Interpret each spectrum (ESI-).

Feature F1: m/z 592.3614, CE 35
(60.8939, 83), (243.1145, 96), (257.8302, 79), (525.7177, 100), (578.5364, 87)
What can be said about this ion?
Best ion formula, uncertain: C29H55NO9P-. Some main peaks are unassigned, so the spectrum may be mixed.

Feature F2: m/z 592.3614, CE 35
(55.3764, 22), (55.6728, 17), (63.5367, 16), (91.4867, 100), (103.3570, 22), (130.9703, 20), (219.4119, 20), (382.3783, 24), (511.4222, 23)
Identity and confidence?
Best ion formula, uncertain: C29H55NO9P-. A better scan would help confirm this. Some main peaks are unassigned, so the spectrum may be mixed.

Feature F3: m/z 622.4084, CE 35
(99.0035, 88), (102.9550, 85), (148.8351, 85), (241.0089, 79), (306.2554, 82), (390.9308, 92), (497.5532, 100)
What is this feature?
Best ion formula, uncertain: C31H61NO9P-. Some main peaks are unassigned, so the spectrum may be mixed.

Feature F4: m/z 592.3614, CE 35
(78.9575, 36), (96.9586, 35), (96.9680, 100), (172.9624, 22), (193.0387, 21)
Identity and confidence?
Ion formula C29H55NO9P-; adduct and structure open. Some main peaks are unassigned, so the spectrum may be mixed.

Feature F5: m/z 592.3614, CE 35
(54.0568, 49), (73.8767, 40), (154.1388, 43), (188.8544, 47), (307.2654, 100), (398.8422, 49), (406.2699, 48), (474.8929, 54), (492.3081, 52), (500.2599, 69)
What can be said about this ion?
Best ion formula, uncertain: C29H55NO9P-. Some main peaks are unassigned, so the spectrum may be mixed.

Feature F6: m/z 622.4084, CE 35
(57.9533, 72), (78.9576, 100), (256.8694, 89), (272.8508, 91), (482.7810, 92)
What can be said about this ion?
Best ion formula, uncertain: C31H61NO9P-. Some main peaks are unassigned, so the spectrum may be mixed.

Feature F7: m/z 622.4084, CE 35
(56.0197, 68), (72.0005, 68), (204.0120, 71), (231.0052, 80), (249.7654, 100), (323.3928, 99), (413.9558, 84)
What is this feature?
Best ion formula, uncertain: C31H61NO9P-. Some main peaks are unassigned, so the spectrum may be mixed.

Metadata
Source: Homo sapiens
Instrument: Thermo LTQ XL
Run details: material: lung tissue; chromatography: Reversed phase; ACQUITY UPLC BEH C18 (50 x 2.1mm,1.7um)
Dataset: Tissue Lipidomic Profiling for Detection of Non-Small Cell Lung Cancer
